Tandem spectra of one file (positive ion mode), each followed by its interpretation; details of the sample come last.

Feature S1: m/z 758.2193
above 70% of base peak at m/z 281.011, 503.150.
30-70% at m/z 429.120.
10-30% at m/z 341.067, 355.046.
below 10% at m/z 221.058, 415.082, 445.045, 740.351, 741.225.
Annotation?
Likely siloxane background ion. A better scan would help confirm this. RT = 1.3 min

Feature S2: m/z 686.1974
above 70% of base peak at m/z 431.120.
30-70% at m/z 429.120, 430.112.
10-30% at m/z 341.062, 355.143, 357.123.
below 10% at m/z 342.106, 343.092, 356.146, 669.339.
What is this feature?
Likely siloxane background ion. A better scan would help confirm this. RT = 1.3 min

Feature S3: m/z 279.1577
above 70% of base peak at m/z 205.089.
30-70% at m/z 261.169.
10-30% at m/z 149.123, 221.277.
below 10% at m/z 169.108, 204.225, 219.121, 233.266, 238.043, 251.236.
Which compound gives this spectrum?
Ion formula C16H23O4+; adduct and structure open. A better scan would help confirm this. Some main peaks are unassigned, so the spectrum may be mixed. RT = 1.4 min

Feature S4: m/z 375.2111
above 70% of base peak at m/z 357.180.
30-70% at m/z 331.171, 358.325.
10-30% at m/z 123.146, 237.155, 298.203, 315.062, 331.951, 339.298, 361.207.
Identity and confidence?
Ion formula probably C20H32NaO5+. A better scan would help confirm this. Some main peaks are unassigned, so the spectrum may be mixed. RT = 1.5 min

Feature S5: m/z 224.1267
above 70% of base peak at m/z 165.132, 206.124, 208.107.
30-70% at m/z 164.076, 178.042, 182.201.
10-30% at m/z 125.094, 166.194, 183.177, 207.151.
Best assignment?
Ion formula probably C12H18NO3+. A better scan would help confirm this. Some main peaks are unassigned, so the spectrum may be mixed. RT = 1.7 min

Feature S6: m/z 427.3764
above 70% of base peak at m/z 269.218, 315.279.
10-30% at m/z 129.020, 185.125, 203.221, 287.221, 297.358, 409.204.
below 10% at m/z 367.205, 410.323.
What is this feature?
Ion formula probably C26H51O4+. A better scan would help confirm this. Some main peaks are unassigned, so the spectrum may be mixed. RT = 1.7 min

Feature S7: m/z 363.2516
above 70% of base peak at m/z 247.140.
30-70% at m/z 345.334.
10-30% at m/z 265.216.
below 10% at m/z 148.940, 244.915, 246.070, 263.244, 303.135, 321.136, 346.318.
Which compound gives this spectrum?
Ion formula probably C22H35O4+. A better scan would help confirm this. Some main peaks are unassigned, so the spectrum may be mixed. RT = 1.9 min

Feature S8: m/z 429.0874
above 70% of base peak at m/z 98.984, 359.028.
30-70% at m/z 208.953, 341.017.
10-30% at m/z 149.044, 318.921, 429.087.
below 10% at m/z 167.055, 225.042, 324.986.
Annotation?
Probably not a sample metabolite as such: magnesium adduct ion, MgC18H19N3O6S+. RT = 2.0 min

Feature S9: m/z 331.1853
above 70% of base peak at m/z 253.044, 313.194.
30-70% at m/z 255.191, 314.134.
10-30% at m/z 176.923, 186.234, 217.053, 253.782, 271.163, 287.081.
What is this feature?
Ion formula C15H27N2O6+; adduct and structure open. Another ion of the same compound would help confirm this. Some main peaks are unassigned, so the spectrum may be mixed. RT = 2.1 min

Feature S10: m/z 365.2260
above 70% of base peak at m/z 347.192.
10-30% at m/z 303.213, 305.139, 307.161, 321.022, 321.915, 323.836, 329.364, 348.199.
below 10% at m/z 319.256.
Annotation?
Losses from the precursor: NH3 to 348.199. Ranked ion formulas (unconfirmed): C16H33N2O7+ (37% of fragment height); C20H33N2O2S+ (37% of fragment height). RT = 2.1 min

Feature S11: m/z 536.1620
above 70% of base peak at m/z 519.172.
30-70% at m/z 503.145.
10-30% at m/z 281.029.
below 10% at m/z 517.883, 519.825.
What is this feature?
Likely siloxane background ion. A better scan would help confirm this. RT = 2.2 min

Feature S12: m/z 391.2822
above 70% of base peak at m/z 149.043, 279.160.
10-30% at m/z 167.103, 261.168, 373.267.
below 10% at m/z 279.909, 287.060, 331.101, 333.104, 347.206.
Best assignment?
Ion formula probably C24H39O4+. Some main peaks are unassigned, so the spectrum may be mixed. RT = 2.2 min

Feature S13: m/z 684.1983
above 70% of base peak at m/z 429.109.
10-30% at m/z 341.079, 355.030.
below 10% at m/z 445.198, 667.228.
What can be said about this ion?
Likely siloxane background ion. A better scan would help confirm this. RT = 2.2 min

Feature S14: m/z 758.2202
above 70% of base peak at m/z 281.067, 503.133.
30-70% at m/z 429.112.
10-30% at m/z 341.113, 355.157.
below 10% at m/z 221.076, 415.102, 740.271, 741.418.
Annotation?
Likely siloxane background ion. A better scan would help confirm this. RT = 2.4 min

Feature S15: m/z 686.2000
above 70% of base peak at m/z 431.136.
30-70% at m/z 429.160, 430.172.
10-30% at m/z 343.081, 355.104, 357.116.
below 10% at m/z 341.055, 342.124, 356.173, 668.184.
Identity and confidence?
Likely siloxane background ion. A better scan would help confirm this. RT = 2.4 min

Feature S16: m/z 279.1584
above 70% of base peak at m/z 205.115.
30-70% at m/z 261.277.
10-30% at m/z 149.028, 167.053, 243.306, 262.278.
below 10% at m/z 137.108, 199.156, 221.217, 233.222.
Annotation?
Ion formula probably C16H23O4+. A better scan would help confirm this. Some main peaks are unassigned, so the spectrum may be mixed. RT = 2.5 min

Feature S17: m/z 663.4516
above 70% of base peak at m/z 495.265 [C30H40O4P+ loss of C12H24], 551.327 [C34H48O4P+ loss of C8H16].
10-30% at m/z 439.203 [C26H32O4P+], 607.391 [C38H56O4P+ loss of C4H8].
below 10% at m/z 663.449 [C42H64O4P+ (precursor)].
Identity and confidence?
Likely Tris(2,4-di-tert-butylphenyl)phosphate, CC(C)(C)c1ccc(OP(=O)(Oc2ccc(C(C)(C)C)cc2C(C)(C)C)Oc2ccc(C(C)(C)C)cc2C(C)(C)C)c(C(C)(C)C)c1 or a close isomer (C42H63O4P, [M+H]+). Likely class: Organic phosphoric acids and derivatives. RT = 2.5 min.
Structure candidates for C42H63O4P [M+H]+, most likely first: Tris(2,4-di-tert-butylphenyl)phosphate, CC(C)(C)c1ccc(OP(=O)(Oc2ccc(C(C)(C)C)cc2C(C)(C)C)Oc2ccc(C(C)(C)C)cc2C(C)(C)C)c(C(C)(C)C)c1, p=40% | tris(3,5-ditert-butylphenyl) phosphate, CC(C)(C)c1cc(OP(=O)(Oc2cc(C(C)(C)C)cc(C(C)(C)C)c2)Oc2cc(C(C)(C)C)cc(C(C)(C)C)c2)cc(C(C)(C)C)c1, p=4% | other, p=56%

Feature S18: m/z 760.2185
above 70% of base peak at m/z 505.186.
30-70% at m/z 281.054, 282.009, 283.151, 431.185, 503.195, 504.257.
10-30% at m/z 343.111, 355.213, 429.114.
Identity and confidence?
Likely siloxane background ion. A better scan would help confirm this. RT = 2.5 min

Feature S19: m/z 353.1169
above 70% of base peak at m/z 160.042 [C6H10NO2S+ loss of C10H11NO3], 174.058 [C7H12NO2S+ loss of C9H9NO3].
30-70% at m/z 309.126 [C15H21N2O3S+ loss of CO2].
10-30% at m/z 128.053 [C6H10NS+], 136.075 [C8H10NO+], 177.102 [C10H13N2O+ loss of C6H8O4S], 217.064 [C8H13N2O3S+ loss of C8H8O2], 263.121 [C14H19N2OS+ loss of C2H2O4].
below 10% at m/z 146.063 [C6H12NOS+], 161.046.
What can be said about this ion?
[M+H]+ of C16H20N2O5S; best candidate, uncertain: Benzylpenicilloic acid, CC1(C)SC(C(NC(=O)Cc2ccccc2)C(=O)O)NC1C(=O)O. Likely class: Carboxylic acids and derivatives. RT = 2.6 min.
Structure candidates for C16H20N2O5S [M+H]+, most likely first: Benzylpenicilloic acid, CC1(C)SC(C(NC(=O)Cc2ccccc2)C(=O)O)NC1C(=O)O, p=68% | CC1(C)C(C(=O)O)N2C(=O)C(NC(=O)Cc3ccccc3)C2[SH]1O, p=7% | other, p=25%

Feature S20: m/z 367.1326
above 70% of base peak at m/z 160.062 [C6H10NO4+].
10-30% at m/z 208.083, 335.151.
below 10% at m/z 114.002, 232.046.
Which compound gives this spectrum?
[M+H]+ of C17H22N2O5S; best candidate, uncertain: COC(=O)C(NC(=O)Cc1ccccc1)C1NC(C(=O)O)C(C)(C)S1. A better scan would help confirm this. RT = 2.8 min.
Structure candidates for C17H22N2O5S [M+H]+, most likely first: COC(=O)C(NC(=O)Cc1ccccc1)C1NC(C(=O)O)C(C)(C)S1, p=67% | other, p=33%

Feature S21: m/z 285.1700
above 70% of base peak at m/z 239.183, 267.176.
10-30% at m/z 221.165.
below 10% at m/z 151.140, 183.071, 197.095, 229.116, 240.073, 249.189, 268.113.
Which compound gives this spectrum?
Ion formula C15H25O5+; adduct and structure open. A better scan would help confirm this. Some main peaks are unassigned, so the spectrum may be mixed. RT = 2.8 min

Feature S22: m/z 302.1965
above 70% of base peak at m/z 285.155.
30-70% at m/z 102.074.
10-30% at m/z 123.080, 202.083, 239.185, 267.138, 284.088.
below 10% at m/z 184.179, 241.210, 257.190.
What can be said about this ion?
Ion formula C15H28NO5+; adduct and structure open. A better scan would help confirm this. RT = 2.9 min

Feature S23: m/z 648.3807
above 70% of base peak at m/z 133.086 [C6H13O3+].
10-30% at m/z 99.044 [C5H7O2+], 111.044 [C6H7O2+], 125.060 [C7H9O2+], 131.070 [C6H11O3+], 155.070 [C8H11O3+], 173.081 [C8H13O4+], 177.112 [C8H17O4+].
below 10% at m/z 129.054 [C6H9O3+], 199.096 [C10H15O4+].
Which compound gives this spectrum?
Likely formula C28H54O15 ([M+NH4]+, ion C28H58NO15+). RT = 2.9 min

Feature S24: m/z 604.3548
above 70% of base peak at m/z 133.086 [C6H13O3+].
30-70% at m/z 99.044 [C5H7O2+], 155.070 [C8H11O3+].
10-30% at m/z 111.044 [C6H7O2+], 125.060 [C7H9O2+], 131.070 [C6H11O3+], 173.081 [C8H13O4+], 177.112 [C8H17O4+].
below 10% at m/z 129.054 [C6H9O3+], 199.096 [C10H15O4+].
Identity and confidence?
Likely formula C26H50O14 ([M+NH4]+, ion C26H54NO14+). RT = 2.9 min

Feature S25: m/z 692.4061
above 70% of base peak at m/z 133.086 [C6H13O3+].
10-30% at m/z 99.044 [C5H7O2+], 111.044 [C6H7O2+], 131.070 [C6H11O3+], 155.070 [C8H11O3+], 173.081 [C8H13O4+], 177.112 [C8H17O4+].
below 10% at m/z 125.060 [C7H9O2+], 129.055 [C6H9O3+], 199.096 [C10H15O4+].
Which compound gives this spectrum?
Ion formula probably C30H62NO16+. RT = 2.9 min

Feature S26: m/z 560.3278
above 70% of base peak at m/z 133.086 [C6H13O3+].
30-70% at m/z 99.044 [C5H7O2+], 155.070 [C8H11O3+].
10-30% at m/z 111.044 [C6H7O2+], 125.060 [C7H9O2+], 131.070 [C6H11O3+], 173.081 [C8H13O4+], 177.112 [C8H17O4+], 261.133 [C12H21O6+], 543.300 [C24H47O13+ loss of NH3].
Best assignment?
Likely formula C24H46O13 ([M+NH4]+, ion C24H50NO13+). RT = 3.0 min

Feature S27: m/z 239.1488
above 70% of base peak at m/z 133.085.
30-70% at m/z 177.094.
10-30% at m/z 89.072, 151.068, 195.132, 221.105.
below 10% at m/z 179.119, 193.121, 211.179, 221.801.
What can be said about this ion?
Ion formula C10H23O6+; adduct and structure open. A better scan would help confirm this. Some main peaks are unassigned, so the spectrum may be mixed. RT = 3.0 min

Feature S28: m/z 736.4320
above 70% of base peak at m/z 133.086 [C6H13O3+].
10-30% at m/z 99.044 [C5H7O2+], 111.044 [C6H7O2+], 131.070 [C6H11O3+], 155.070 [C8H11O3+], 177.112 [C8H17O4+].
below 10% at m/z 125.060 [C7H9O2+], 129.055 [C6H9O3+], 173.081 [C8H13O4+], 199.096 [C10H15O4+].
What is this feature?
Ion formula probably C32H66NO17+. RT = 3.0 min

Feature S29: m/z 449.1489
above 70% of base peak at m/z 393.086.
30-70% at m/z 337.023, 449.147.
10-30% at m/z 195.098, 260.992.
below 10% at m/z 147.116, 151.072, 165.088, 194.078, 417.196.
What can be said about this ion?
Losses from the precursor: C4H8 to 393.086. Ranked ion formulas (unconfirmed): C20H25N4O6S+ (96% of fragment height). RT = 3.0 min

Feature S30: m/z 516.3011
above 70% of base peak at m/z 133.086 [C6H13O3+].
30-70% at m/z 99.044 [C5H7O2+], 155.070 [C8H11O3+].
10-30% at m/z 111.044 [C6H7O2+], 131.070 [C6H11O3+], 173.081 [C8H13O4+], 177.112 [C8H17O4+], 261.133 [C12H21O6+], 305.159, 499.274 [C22H43O12+ loss of NH3].
What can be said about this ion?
Likely formula C22H42O12 ([M+NH4]+, ion C22H46NO12+). RT = 3.0 min.
Structure candidates for C22H42O12 [M+NH4]+, most likely first: OCCOCCOCCOCCOC1COC2C(OCCOCCOCCOCCO)COC12, p=11% | O=C(CCCCC(=O)OCCOCCOCCOCCO)OCCOCCOCCOCCO, p=5% | other, p=84%

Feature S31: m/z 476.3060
above 70% of base peak at m/z 133.086 [C6H13O3+ (piece *CCOCCOCCO)].
10-30% at m/z 177.112 [C8H17O4+ (piece *CCOCCOCCOCCO)].
below 10% at m/z 131.070, 175.096, 221.138, 459.279 [C20H43O11+ loss of NH3].
Identity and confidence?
[M+NH4]+ of C20H42O11, probably decaethylene glycol, OCCOCCOCCOCCOCCOCCOCCOCCOCCOCCO. Likely class: Organooxygen compounds. RT = 3.1 min.
Structure candidates for C20H42O11 [M+NH4]+, most likely first: decaethylene glycol, OCCOCCOCCOCCOCCOCCOCCOCCOCCOCCO, p=87% | other, p=13%

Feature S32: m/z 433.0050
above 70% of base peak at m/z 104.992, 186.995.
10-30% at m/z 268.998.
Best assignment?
Probably not a sample metabolite as such: salt cluster ion, C10H15O10Na6+. RT = 3.2 min

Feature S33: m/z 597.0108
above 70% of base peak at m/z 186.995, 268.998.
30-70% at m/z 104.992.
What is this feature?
Probably not a sample metabolite as such: salt cluster ion, C14H21O14Na8+. RT = 3.2 min

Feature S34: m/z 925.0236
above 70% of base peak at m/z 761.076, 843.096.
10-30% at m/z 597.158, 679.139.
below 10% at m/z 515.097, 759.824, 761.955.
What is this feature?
Probably not a sample metabolite as such: salt cluster ion, C22H33O22Na12+. A better scan would help confirm this. RT = 3.2 min

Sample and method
Organism or sample type: Homo sapiens
Instrument: LTQ Orbitrap Velos
Preparation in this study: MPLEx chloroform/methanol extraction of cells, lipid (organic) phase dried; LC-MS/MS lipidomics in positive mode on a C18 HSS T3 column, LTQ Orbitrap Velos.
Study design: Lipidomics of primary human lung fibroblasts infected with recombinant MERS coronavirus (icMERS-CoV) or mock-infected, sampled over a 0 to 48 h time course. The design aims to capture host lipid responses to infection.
Treatment: mock infection (control)
Time: 24 h
Material: primary lung fibroblasts
Method: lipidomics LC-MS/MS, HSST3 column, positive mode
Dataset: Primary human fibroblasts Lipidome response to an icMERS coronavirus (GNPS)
